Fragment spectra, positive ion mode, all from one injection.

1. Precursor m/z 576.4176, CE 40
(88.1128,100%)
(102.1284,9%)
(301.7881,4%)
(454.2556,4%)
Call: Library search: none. Formula: undetermined. Small ions: 102.1284 C6H16N+, 88.1128 C5H14N+. Eluted at 199 s.

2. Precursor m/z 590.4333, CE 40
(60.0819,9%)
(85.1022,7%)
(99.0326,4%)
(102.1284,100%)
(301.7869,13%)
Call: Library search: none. Formula candidates: C35H61NO4P+ (69% of fragment height). Small ions: 102.1284 C6H16N+, 85.1022 C6H13+. Eluted at 199 s.

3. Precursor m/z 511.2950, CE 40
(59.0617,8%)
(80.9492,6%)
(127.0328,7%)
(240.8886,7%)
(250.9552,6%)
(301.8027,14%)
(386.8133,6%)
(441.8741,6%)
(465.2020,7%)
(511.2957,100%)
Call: Composition C29H45NaO4P+; not identified further. This ion alone may not settle the call. Eluted at 200 s.

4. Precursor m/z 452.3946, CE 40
(57.0707,8%) <C4H9+>
(72.0478,7%)
(88.1125,10%)
(89.0606,81%)
(133.0865,44%)
(177.1126,14%)
(239.1491,100%)
(258.8268,9%)
(301.7868,22%)
Call: Composition C24H54NO6+; not identified further. Class: Organooxygen compounds. Eluted at 200 s.

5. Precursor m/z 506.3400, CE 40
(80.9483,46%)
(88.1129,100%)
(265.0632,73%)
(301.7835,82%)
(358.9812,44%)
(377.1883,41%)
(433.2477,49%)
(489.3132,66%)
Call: Tentative composition C29H49NO4P+. This scan alone may not settle the call. Eluted at 200 s.

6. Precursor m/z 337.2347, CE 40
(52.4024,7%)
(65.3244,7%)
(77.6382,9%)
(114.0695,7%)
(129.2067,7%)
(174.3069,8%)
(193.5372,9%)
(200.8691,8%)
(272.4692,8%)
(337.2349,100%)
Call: Composition C18H34NaO4+; not identified further. This ion alone may not settle the call. Eluted at 200 s.

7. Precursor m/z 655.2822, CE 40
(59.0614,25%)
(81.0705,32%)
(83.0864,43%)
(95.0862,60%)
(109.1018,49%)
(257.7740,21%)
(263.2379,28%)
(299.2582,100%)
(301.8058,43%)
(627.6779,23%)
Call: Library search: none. Formula: undetermined. Small ions: 109.1018 C8H13+, 95.0862 C7H11+, 83.0864 C6H11+, 81.0705 C6H9+. Eluted at 201 s.

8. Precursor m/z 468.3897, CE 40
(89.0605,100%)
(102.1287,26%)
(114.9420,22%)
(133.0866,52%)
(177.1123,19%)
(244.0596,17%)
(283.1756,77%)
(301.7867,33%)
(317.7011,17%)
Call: Tentative composition C24H54NO7+. Class: Organooxygen compounds. Eluted at 201 s.

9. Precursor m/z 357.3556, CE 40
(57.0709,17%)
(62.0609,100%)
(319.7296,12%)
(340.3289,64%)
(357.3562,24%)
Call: Likely Arachidoyl Ethanolamide, CCCCCCCCCCCCCCCCCCCC(=O)NCCO or a close isomer (C22H45NO2, [M+H]+). Class: Organonitrogen compounds. What was isolated is the M+1 isotope of that ion. Eluted at 202 s.

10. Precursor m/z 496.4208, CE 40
(57.0706,13%) <C4H9+>
(59.0049,9%)
(71.0866,10%) <C5H11+>
(73.0291,9%) <C3H5O2+>
(89.0605,100%)
(133.0863,38%)
(177.1131,19%)
(283.1760,99%) <C12H27O7+>
(301.7984,35%)
(482.7628,11%)
Call: Ion C26H58NO7+, likely [M+NH4]+ of C26H54O7; structure open. Eluted at 202 s.
Candidates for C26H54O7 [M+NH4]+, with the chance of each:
- 30% 3,6,9,12,15,18-Hexaoxadotriacontan-1-ol, CCCCCCCCCCCCCCOCCOCCOCCOCCOCCOCCO
- 7% CCCCCCCCCCCCC(C)OCCOCCOCCOCCOCCOCCO (in silico)
- 63% something else

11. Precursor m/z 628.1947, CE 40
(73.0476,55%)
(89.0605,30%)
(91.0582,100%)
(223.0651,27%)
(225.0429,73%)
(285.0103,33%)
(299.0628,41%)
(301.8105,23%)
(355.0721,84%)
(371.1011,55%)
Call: Likely siloxane background ion. Eluted at 202 s.

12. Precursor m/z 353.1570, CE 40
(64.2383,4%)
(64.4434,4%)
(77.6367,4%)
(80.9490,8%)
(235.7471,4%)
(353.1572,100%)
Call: Tentative composition C16H26NaO7+. This ion alone may not settle the call. Eluted at 205 s.

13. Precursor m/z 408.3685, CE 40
(57.0710,34%) <C4H9+>
(65.9369,22%)
(79.9994,20%)
(89.0608,85%)
(133.0869,33%)
(195.1233,100%) <C8H19O5+>
(301.7859,45%)
Call: Ion C22H50NO5+, likely [M+NH4]+ of C22H46O5; structure open. Class: Organooxygen compounds. Eluted at 207 s.
Candidates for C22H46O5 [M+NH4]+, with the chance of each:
- 29% 2-[2-[2-(2-tetradecoxyethoxy)ethoxy]ethoxy]ethanol, CCCCCCCCCCCCCCOCCOCCOCCOCCO
- 3% CCCCCCCCCCCCC(C)OCCOCCOCCOCCO (in silico)
- 68% something else

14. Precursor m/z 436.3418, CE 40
(69.0344,11%) <C4H5O+>
(113.0602,100%) <C6H9O2+>
(149.0236,18%) <C8H5O3+>
(301.7877,6%)
Call: Ion C26H46NO4+, likely [M+NH4]+ of C26H42O4; structure open. The spectrum may be mixed. Eluted at 210 s.

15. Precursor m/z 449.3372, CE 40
(59.0613,100%) <C2H7N2+>
(166.0316,5%)
(301.7705,9%)
(301.8105,7%)
(323.1974,5%) <C17H27N2O4+ (C9H18 lost)>
(415.2291,5%)
(417.7563,5%)
Call: Tentative composition C26H45N2O4+. Eluted at 211 s.
Candidates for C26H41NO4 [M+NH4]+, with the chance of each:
- 20% CC(CCC(=O)NCC(=O)O)C1CCC2C3CC=C4CC(O)CCC4(C)C3CCC12C
- 80% something else

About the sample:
MS platform: Thermo Q Exactive HF hybrid Orbitrap
Study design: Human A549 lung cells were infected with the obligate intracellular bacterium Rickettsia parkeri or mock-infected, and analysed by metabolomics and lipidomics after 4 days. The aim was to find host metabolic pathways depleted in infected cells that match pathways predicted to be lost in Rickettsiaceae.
Run type: blank
Project: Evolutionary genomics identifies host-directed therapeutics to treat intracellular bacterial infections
